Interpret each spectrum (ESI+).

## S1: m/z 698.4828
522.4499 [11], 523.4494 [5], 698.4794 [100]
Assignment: Ion C36H69NNaO10+, likely [M+Na]+ of C36H69NO10; structure open. This ion alone may not settle the call. Retention time: 11.6 min.

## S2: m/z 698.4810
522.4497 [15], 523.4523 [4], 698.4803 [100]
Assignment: Ion C36H69NNaO10+, likely [M+Na]+ of C36H69NO10; structure open. This ion alone may not settle the call. Retention time: 11.6 min.

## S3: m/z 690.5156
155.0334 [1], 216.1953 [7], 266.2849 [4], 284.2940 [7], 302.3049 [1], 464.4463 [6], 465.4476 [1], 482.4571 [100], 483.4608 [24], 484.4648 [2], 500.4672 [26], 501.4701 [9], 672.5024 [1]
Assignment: Likely the lipid HexCer 31:1;O4 (C37H71NO10, [M+H]+). Retention time: 11.8 min.
Peak formulas, by exact mass: 216.1953 C12H26NO2+; 284.2940 C18H38NO+; 464.4463 C30H58NO2+; 482.4571 C30H60NO3+; 500.4672 C30H62NO4+

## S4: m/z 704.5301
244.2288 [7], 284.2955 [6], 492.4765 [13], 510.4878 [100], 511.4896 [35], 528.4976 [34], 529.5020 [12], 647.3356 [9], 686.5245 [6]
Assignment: [M+H]+ of C38H73NO10; a weak lead is Alpha-Galactouronosylceramide II, CCCCCCCCCCCCCCCC(O)C(COC1OC(C(=O)O)C(O)C(O)C1O)NC(=O)C(O)CCCCCCCCCCCC or something close to it. Retention time: 12.4 min.
Candidates for C38H73NO10 [M+H]+, with the chance of each: Alpha-Galactouronosylceramide II, CCCCCCCCCCCCCCCC(O)C(COC1OC(C(=O)O)C(O)C(O)C1O)NC(=O)C(O)CCCCCCCCCCCC, p=0.67; none of these, p=0.33
Peak formulas, by exact mass: 492.4765 C32H62NO2+; 510.4878 C32H64NO3+; 528.4976 C32H66NO4+

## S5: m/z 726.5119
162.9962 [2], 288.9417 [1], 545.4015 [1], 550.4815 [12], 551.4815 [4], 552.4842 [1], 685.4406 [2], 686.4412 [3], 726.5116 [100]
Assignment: Ion C38H73NNaO10+, likely [M+Na]+ of C38H73NO10; structure open. Retention time: 12.5 min.
Candidates for C38H73NO10 [M+Na]+, with the chance of each: Alpha-Galactouronosylceramide II, CCCCCCCCCCCCCCCC(O)C(COC1OC(C(=O)O)C(O)C(O)C1O)NC(=O)C(O)CCCCCCCCCCCC, p=0.30; CCCCCCCCCCCCCCC(O)C(O)C(COC1OC(C(=O)O)C(O)C(O)C1O)NC(=O)CCCCCCCCCCCCC (in silico), p=0.06; none of these, p=0.64

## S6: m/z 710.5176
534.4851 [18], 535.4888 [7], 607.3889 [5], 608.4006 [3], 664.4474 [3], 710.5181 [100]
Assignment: [M+Na]+ of C38H73NO9; a weak lead is CCCCCCCCCCCCCCCC(=O)NC(COC1OC(C(=O)O)C(O)C(O)C1O)C(O)CCCCCCCCCCCCC or something close to it. Likely class: Sphingolipids. Retention time: 12.5 min.
Candidates for C38H73NO9 [M+Na]+, with the chance of each: alpha-glucuronyl ceramide, CCCCCCCCCCCCCCCC(O)C(COC1OC(C(=O)O)C(O)C(O)C1O)NC(=O)CCCCCCCCCCCCC, p=0.30; CCCCCCCCCCCCCCCC(=O)NC(COC1OC(C(=O)O)C(O)C(O)C1O)C(O)CCCCCCCCCCCCC, p=0.17; none of these, p=0.53

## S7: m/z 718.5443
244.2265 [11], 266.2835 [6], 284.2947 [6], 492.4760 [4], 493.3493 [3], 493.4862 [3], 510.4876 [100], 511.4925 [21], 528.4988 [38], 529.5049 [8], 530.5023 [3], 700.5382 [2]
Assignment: Ion C39H76NO10+, likely [M+H]+ of C39H75NO10; structure open. Retention time: 12.6 min.
Candidates for C39H75NO10 [M+H]+, with the chance of each: CCCCCCCCCCCCCCCC(O)C(COC1OC(C(=O)OC)C(O)C(O)C1O)NC(=O)C(O)CCCCCCCCCCCC, p=0.16; none of these, p=0.84
Peak formulas, by exact mass: 244.2265 C14H30NO2+; 266.2835 C18H36N+; 284.2947 C18H38NO+; 492.4760 C32H62NO2+; 510.4876 C32H64NO3+; 528.4988 C32H66NO4+

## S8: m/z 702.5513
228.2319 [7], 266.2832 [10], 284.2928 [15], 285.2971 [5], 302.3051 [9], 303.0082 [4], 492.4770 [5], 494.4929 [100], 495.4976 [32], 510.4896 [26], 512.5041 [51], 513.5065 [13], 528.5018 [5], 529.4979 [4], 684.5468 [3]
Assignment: Tentative composition C39H76NO9+. Retention time: 12.9 min.
Peak formulas, by exact mass: 228.2319 C14H30NO+; 266.2832 C18H36N+; 284.2928 C18H38NO+; 302.3051 C18H40NO2+; 492.4770 C32H62NO2+; 494.4929 C32H64NO2+; 512.5041 C32H66NO3+

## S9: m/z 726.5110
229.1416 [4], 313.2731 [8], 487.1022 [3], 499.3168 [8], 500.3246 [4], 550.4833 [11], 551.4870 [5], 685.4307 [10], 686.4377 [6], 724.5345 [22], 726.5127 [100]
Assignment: Tentative composition C38H73NNaO10+. This scan alone may not settle the call. Retention time: 13.0 min.

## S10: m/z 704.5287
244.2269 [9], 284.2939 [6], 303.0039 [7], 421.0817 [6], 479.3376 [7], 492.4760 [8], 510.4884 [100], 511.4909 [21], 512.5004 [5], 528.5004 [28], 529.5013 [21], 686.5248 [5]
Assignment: A weak lead: HexCer 32:1;O4, C38H73NO10, [M+H]+. This ion alone may not settle the call. Retention time: 13.0 min.
Peak formulas, by exact mass: 244.2269 C14H30NO2+; 284.2939 C18H38NO+; 492.4760 C32H62NO2+; 510.4884 C32H64NO3+; 512.5004 C32H66NO3+

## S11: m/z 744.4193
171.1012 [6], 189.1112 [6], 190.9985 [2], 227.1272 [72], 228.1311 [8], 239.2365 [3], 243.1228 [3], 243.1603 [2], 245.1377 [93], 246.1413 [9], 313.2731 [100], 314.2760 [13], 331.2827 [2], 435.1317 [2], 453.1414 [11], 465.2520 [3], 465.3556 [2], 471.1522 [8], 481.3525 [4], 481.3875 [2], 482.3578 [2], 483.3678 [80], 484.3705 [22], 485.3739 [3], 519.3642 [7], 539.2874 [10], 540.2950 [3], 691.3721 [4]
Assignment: A weak lead: SQDG 25:1;O2, C34H62O14S, [M+NH4]+. Retention time: 13.9 min.
Peak formulas, by exact mass: 171.1012 C9H15O3+; 189.1112 C9H17O4+; 227.1272 C12H19O4+; 245.1377 C12H21O5+; 313.2731 C19H37O3+; 471.1522 C18H31O12S+; 483.3678 C28H51O6+; 519.3642 C31H51O6+; 539.2874 C25H47O10S+; 691.3721 C34H59O12S+ (loss of 2 H2O + NH3)

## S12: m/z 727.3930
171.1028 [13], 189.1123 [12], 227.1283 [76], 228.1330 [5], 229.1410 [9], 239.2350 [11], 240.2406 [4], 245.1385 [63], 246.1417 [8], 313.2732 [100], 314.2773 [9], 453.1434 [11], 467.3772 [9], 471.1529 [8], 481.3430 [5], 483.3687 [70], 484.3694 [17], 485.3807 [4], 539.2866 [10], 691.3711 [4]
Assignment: A weak lead: SQDG 25:1;O2, C34H62O14S, [M+H]+. Retention time: 13.9 min.
Peak formulas, by exact mass: 189.1123 C9H17O4+; 239.2350 C16H31O+; 245.1385 C12H21O5+; 313.2732 C19H37O3+; 471.1529 C18H31O12S+; 483.3687 C28H51O6+; 539.2866 C25H47O10S+

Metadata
Species: Synechococcus sp.
Acquired on: maXis
Sample metadata: extract: PPL solid phase extract in 50% methanol; method: positive mode, MS2, maXis; material: algae extract only (Synechococcus)
Dataset: DOM LCMS Interlab Ring Trial - Lab 10
Keywords: Interlab DOM LCMS ring trial
